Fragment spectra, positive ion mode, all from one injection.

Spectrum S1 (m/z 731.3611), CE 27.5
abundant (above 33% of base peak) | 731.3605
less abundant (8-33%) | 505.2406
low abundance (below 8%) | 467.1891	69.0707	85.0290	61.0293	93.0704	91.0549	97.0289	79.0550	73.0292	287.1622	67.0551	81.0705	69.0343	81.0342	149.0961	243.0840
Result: C37H56NaO13+; most likely C37H56O13 as [M+Na]+. No structure assigned. Estimated probability 0.77.
Fragment ions: 61.0293 C2H5O2+; 67.0551 C5H7+; 69.0343 C4H5O+; 69.0707 C5H9+; 73.0292 C3H5O2+; 79.0550 C6H7+; 81.0342 C5H5O+; 81.0705 C6H9+; 85.0290 C4H5O2+; 91.0549 C7H7+; 93.0704 C7H9+; 97.0289 C5H5O2+; 149.0961 C10H13O+; 243.0840 C9H16NaO6+; 287.1622 C16H24NaO3+; 467.1891 C21H32NaO10+; 505.2406 C25H38NaO9+; 731.3605 C37H56NaO13+ (precursor)

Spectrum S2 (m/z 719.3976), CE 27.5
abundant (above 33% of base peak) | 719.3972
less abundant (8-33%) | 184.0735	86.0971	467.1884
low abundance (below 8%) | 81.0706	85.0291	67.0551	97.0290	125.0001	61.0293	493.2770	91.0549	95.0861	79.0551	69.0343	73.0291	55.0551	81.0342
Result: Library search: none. No confident formula. Low-mass fragments fit 97.0290 C5H5O2+, 95.0861 C7H11+, 91.0549 C7H7+, 86.0971 C5H12N+, 85.0291 C4H5O2+, 81.0706 C6H9+, 81.0342 C5H5O+, 73.0291 C3H5O2+. Possible markers: 91.0549 (benzyl or tropylium).

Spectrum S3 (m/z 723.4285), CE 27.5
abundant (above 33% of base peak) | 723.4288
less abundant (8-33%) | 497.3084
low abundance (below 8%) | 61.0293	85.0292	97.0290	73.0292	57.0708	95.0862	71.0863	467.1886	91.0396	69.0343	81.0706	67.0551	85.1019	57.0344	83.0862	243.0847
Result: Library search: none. No confident formula. Low-mass fragments fit 97.0290 C5H5O2+, 95.0862 C7H11+, 91.0396 C3H7O3+, 85.1019 C6H13+, 85.0292 C4H5O2+, 83.0862 C6H11+, 81.0706 C6H9+.

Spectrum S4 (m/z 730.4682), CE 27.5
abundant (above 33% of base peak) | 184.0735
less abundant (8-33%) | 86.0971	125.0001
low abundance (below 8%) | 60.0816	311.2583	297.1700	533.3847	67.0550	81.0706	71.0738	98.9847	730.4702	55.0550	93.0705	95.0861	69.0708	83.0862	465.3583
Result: Probably PC 30:4;O2, C38H69NO10P, as [M]+. Estimated probability 0.84.
Fragment ions: 60.0816 C3H10N+; 67.0550 C5H7+; 81.0706 C6H9+; 86.0971 C5H12N+; 125.0001 C2H6O4P+; 184.0735 C5H15NO4P+; 297.1700 C16H25O5+; 311.2583 C19H35O3+; 533.3847 C32H53O6+; 730.4702 C38H69NO10P+ (precursor)

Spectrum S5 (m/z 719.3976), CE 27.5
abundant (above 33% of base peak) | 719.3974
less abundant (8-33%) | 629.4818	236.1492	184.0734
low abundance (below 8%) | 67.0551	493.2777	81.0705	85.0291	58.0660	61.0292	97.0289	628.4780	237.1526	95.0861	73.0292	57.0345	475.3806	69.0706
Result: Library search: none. No confident formula. Low-mass fragments fit 97.0289 C5H5O2+, 95.0861 C7H11+, 85.0291 C4H5O2+, 81.0705 C6H9+, 73.0292 C3H5O2+, 69.0706 C5H9+.

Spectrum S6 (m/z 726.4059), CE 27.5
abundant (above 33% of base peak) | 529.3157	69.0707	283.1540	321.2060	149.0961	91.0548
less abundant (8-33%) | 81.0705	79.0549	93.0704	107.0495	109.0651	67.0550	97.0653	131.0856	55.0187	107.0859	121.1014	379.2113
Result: C37H60NO13+; most likely C37H56O13 as [M+NH4]+. No structure assigned. Estimated probability 0.78.
Fragment ions: 55.0187 C3H3O+; 67.0550 C5H7+; 69.0707 C5H9+; 79.0549 C6H7+; 81.0705 C6H9+; 91.0548 C7H7+; 93.0704 C7H9+; 97.0653 C6H9O+; 107.0495 C7H7O+; 107.0859 C8H11+; 109.0651 C7H9O+; 121.1014 C9H13+; 131.0856 C10H11+; 149.0961 C10H13O+; 283.1540 C15H23O5+; 321.2060 C19H29O4+; 379.2113 C21H31O6+; 529.3157 C31H45O7+

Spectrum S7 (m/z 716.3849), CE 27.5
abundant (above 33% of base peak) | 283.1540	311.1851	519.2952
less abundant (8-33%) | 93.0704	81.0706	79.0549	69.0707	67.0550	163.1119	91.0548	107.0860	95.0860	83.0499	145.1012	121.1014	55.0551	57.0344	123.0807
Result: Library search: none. Candidate ion formulas, none certain: C35H58NO14+ (score 0.55, explains 83%). Top candidate: [M+NH4]+ of C35H54O14. Under C35H58NO14+: fragment formulas: 519.2952 C29H43O8+, 311.1851 C17H27O5+, 283.1540 C15H23O5+, 163.1119 C11H15O+, 145.1012 C11H13+, 123.0807 C8H11O+, 121.1014 C9H13+, 107.0860 C8H11+, 95.0860 C7H11+, 93.0704 C7H9+, 91.0548 C7H7+, 83.0499 C5H7O+, 81.0706 C6H9+, 79.0549 C6H7+, 69.0707 C5H9+, 67.0550 C5H7+, 57.0344 C3H5O+, 55.0551 C4H7+.

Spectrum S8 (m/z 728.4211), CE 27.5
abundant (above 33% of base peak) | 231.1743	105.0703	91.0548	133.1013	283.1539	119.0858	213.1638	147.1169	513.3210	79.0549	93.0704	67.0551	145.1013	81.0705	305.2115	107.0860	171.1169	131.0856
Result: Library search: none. Candidate ion formulas, none certain: C37H62NO13+ (score 0.58, explains 90%). Top candidate: [M+NH4]+ of C37H58O13. Under C37H62NO13+: peaks explained: 305.2115 C19H29O3+, 283.1539 C15H23O5+, 231.1743 C16H23O+, 213.1638 C16H21+, 171.1169 C13H15+, 147.1169 C11H15+, 145.1013 C11H13+, 133.1013 C10H13+, 131.0856 C10H11+, 119.0858 C9H11+, 107.0860 C8H11+, 105.0703 C8H9+, 93.0704 C7H9+, 91.0548 C7H7+, 81.0705 C6H9+, 79.0549 C6H7+, 67.0551 C5H7+.

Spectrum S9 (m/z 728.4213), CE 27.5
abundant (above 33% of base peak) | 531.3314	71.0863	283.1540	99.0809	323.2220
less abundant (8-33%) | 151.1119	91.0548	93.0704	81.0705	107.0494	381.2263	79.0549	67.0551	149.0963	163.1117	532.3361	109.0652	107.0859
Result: Ion formula probably C37H62NO13+. Estimated probability 0.59.
Fragment ions: 67.0551 C5H7+; 71.0863 C5H11+; 79.0549 C6H7+; 81.0705 C6H9+; 91.0548 C7H7+; 93.0704 C7H9+; 99.0809 C6H11O+; 107.0494 C7H7O+; 107.0859 C8H11+; 109.0652 C7H9O+; 149.0963 C10H13O+; 151.1119 C10H15O+; 163.1117 C11H15O+; 283.1540 C15H23O5+; 323.2220 C19H31O4+; 531.3314 C31H47O7+

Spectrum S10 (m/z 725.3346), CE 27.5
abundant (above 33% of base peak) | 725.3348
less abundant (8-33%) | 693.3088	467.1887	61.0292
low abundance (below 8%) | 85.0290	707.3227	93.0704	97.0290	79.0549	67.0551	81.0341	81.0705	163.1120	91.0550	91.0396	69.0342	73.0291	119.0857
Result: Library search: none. No confident formula. Losses from the precursor: CH4O to 693.3088. Low-mass fragments fit 163.1120 C11H15O+, 119.0857 C9H11+, 97.0290 C5H5O2+, 93.0704 C7H9+, 91.0550 C7H7+, 91.0396 C3H7O3+, 85.0290 C4H5O2+, 81.0705 C6H9+, 81.0341 C5H5O+, 79.0549 C6H7+, 73.0291 C3H5O2+, 69.0342 C4H5O+. Possible markers: 91.0550 (benzyl or tropylium).

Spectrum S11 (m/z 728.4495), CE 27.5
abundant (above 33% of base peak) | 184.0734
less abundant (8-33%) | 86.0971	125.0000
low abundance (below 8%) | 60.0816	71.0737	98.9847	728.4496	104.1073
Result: A weak lead: PS 32:4, C38H66NO10P, [M+H]+. Estimated probability 0.67.
Fragment ions: 60.0816 C3H10N+; 86.0971 C5H12N+; 125.0000 C2H6O4P+; 184.0734 C5H15NO4P+; 728.4496 C38H67NO10P+ (precursor)

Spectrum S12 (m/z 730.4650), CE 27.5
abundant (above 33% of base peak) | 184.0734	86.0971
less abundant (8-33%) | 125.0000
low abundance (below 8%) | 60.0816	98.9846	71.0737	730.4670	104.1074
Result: Probably PC 30:4;O2, C38H69NO10P, as [M]+. Estimated probability 0.86.
Fragment ions: 60.0816 C3H10N+; 86.0971 C5H12N+; 98.9846 H4O4P+; 125.0000 C2H6O4P+; 184.0734 C5H15NO4P+; 730.4670 C38H69NO10P+ (precursor)

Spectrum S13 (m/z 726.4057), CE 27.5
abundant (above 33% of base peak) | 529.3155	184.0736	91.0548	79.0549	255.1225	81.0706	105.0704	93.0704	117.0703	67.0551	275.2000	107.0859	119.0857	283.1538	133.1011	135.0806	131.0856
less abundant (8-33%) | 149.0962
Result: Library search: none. No confident formula. Low-mass fragments fit 149.0962 C10H13O+, 135.0806 C9H11O+, 133.1011 C10H13+, 131.0856 C10H11+, 119.0857 C9H11+, 117.0703 C9H9+, 107.0859 C8H11+, 105.0704 C8H9+, 93.0704 C7H9+, 91.0548 C7H7+, 81.0706 C6H9+, 79.0549 C6H7+. Possible markers: 91.0548 (benzyl or tropylium).

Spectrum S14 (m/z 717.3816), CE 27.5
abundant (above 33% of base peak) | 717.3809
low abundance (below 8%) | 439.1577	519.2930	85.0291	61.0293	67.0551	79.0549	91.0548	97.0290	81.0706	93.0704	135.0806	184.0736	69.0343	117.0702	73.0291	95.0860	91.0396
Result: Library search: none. No confident formula. Low-mass fragments fit 135.0806 C9H11O+, 117.0702 C9H9+, 97.0290 C5H5O2+, 95.0860 C7H11+, 93.0704 C7H9+, 91.0548 C7H7+, 91.0396 C3H7O3+, 85.0291 C4H5O2+, 81.0706 C6H9+, 79.0549 C6H7+, 73.0291 C3H5O2+. Possible markers: 91.0548 (benzyl or tropylium).

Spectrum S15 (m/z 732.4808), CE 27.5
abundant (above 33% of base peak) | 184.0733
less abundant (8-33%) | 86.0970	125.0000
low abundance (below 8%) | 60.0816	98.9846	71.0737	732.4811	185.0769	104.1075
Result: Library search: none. Candidate ion formulas, none certain: C38H71NO10P+ (score 0.82, explains 77%). Top candidate: [M+H]+ of C38H70NO10P. Under C38H71NO10P+: fragment formulas: 184.0733 C5H15NO4P+, 125.0000 C2H6O4P+, 86.0970 C5H12N+, 60.0816 C3H10N+.

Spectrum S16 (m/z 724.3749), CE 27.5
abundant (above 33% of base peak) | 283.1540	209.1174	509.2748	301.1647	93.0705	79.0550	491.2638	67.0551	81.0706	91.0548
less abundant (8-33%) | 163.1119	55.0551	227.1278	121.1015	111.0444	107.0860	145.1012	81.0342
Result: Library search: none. No confident formula. Low-mass fragments fit 163.1119 C11H15O+, 145.1012 C11H13+, 121.1015 C9H13+, 111.0444 C6H7O2+, 107.0860 C8H11+, 93.0705 C7H9+, 91.0548 C7H7+, 81.0706 C6H9+, 81.0342 C5H5O+, 79.0550 C6H7+. Possible markers: 91.0548 (benzyl or tropylium).

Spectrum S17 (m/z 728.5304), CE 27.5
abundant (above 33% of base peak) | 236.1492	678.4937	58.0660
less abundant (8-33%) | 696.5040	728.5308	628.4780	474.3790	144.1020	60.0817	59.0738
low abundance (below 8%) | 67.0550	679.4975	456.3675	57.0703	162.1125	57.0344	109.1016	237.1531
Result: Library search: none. No confident formula. Low-mass fragments fit 162.1125 C7H16NO3+, 144.1020 C7H14NO2+, 57.0703 C4H9+.

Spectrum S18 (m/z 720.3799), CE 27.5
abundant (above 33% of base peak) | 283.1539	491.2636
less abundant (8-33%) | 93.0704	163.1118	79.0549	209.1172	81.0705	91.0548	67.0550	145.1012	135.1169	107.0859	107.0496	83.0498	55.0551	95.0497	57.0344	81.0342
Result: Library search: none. No confident formula. Low-mass fragments fit 163.1118 C11H15O+, 145.1012 C11H13+, 135.1169 C10H15+, 107.0859 C8H11+, 107.0496 C7H7O+, 95.0497 C6H7O+, 93.0704 C7H9+, 91.0548 C7H7+, 83.0498 C5H7O+, 81.0705 C6H9+, 81.0342 C5H5O+, 79.0549 C6H7+. Possible markers: 91.0548 (benzyl or tropylium).

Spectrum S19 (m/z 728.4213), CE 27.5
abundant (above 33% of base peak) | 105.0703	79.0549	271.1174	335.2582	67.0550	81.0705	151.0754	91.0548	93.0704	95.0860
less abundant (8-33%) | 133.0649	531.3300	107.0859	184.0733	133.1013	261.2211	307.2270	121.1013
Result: C37H62NO13+; most likely C37H58O13 as [M+NH4]+. No structure assigned. Estimated probability 0.78.
Fragment ions: 67.0550 C5H7+; 79.0549 C6H7+; 81.0705 C6H9+; 91.0548 C7H7+; 93.0704 C7H9+; 95.0860 C7H11+; 105.0703 C8H9+; 107.0859 C8H11+; 121.1013 C9H13+; 133.0649 C9H9O+; 133.1013 C10H13+; 151.0754 C9H11O2+; 184.0733 C9H12O4+•; 261.2211 C18H29O+; 271.1174 C13H19O6+; 307.2270 C19H31O3+; 335.2582 C21H35O3+

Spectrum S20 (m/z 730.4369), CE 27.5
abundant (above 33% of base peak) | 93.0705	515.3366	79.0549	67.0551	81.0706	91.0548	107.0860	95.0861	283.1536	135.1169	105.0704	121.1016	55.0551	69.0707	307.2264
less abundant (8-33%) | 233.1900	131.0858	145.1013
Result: C37H64NO13+; most likely C37H60O13 as [M+NH4]+. No structure assigned. Estimated probability 0.81.
Fragment ions: 55.0551 C4H7+; 67.0551 C5H7+; 69.0707 C5H9+; 79.0549 C6H7+; 81.0706 C6H9+; 91.0548 C7H7+; 93.0705 C7H9+; 95.0861 C7H11+; 105.0704 C8H9+; 107.0860 C8H11+; 121.1016 C9H13+; 131.0858 C10H11+; 135.1169 C10H15+; 145.1013 C11H13+; 233.1900 C16H25O+

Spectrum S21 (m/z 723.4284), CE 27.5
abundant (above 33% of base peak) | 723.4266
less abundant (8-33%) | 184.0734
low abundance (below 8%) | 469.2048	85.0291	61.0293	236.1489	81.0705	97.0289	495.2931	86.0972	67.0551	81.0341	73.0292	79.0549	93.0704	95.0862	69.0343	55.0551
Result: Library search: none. No confident formula. Low-mass fragments fit 97.0289 C5H5O2+, 95.0862 C7H11+, 93.0704 C7H9+, 86.0972 C5H12N+, 85.0291 C4H5O2+, 81.0705 C6H9+, 81.0341 C5H5O+, 79.0549 C6H7+, 73.0292 C3H5O2+.

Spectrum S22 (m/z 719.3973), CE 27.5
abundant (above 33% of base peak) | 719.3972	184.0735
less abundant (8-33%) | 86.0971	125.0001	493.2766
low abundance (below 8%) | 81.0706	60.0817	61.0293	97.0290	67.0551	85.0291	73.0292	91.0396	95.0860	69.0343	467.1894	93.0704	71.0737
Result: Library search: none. No confident formula. Low-mass fragments fit 97.0290 C5H5O2+, 91.0396 C3H7O3+, 86.0971 C5H12N+, 85.0291 C4H5O2+, 81.0706 C6H9+, 73.0292 C3H5O2+.

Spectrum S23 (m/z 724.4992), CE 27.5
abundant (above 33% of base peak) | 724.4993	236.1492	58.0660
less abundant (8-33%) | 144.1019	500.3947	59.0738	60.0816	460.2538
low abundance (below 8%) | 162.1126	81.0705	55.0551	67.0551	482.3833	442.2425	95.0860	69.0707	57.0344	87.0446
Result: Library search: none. No confident formula. Low-mass fragments fit 162.1126 C7H16NO3+, 144.1019 C7H14NO2+, 81.0705 C6H9+.

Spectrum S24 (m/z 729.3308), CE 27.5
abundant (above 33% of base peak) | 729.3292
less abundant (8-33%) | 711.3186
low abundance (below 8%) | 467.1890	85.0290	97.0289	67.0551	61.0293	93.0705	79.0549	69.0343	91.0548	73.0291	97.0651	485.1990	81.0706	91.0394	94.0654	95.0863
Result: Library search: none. Candidate ion formulas, none certain: C30H53N2O18+ (score 0.09, explains 80%). Low-mass fragments fit 97.0651 C6H9O+, 97.0289 C5H5O2+, 95.0863 C7H11+, 94.0654 C6H8N+, 93.0705 C7H9+, 91.0548 C7H7+, 91.0394 C3H7O3+, 85.0290 C4H5O2+, 81.0706 C6H9+, 79.0549 C6H7+, 73.0291 C3H5O2+. Possible markers: 91.0548 (benzyl or tropylium).

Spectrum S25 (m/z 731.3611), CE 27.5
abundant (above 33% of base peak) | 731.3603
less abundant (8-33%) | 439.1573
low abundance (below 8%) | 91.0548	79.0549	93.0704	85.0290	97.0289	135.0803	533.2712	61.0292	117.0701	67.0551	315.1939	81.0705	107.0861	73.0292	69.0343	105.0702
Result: C37H56NaO13+; most likely C37H56O13 as [M+Na]+. No structure assigned. Estimated probability 0.75.
Fragment ions: 61.0292 C2H5O2+; 67.0551 C5H7+; 69.0343 C4H5O+; 73.0292 C3H5O2+; 79.0549 C6H7+; 81.0705 C6H9+; 85.0290 C4H5O2+; 91.0548 C7H7+; 93.0704 C7H9+; 97.0289 C5H5O2+; 105.0702 C8H9+; 107.0861 C8H11+; 117.0701 C9H9+; 135.0803 C9H11O+; 315.1939 C18H28NaO3+; 439.1573 C19H28NaO10+; 731.3603 C37H56NaO13+ (precursor)

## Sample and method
Study organism: Lygodium japonicum
MS platform: Q Exactive
Project: Reference metabolome of Lygodium japonicum, several tissues, redundant spectra removed
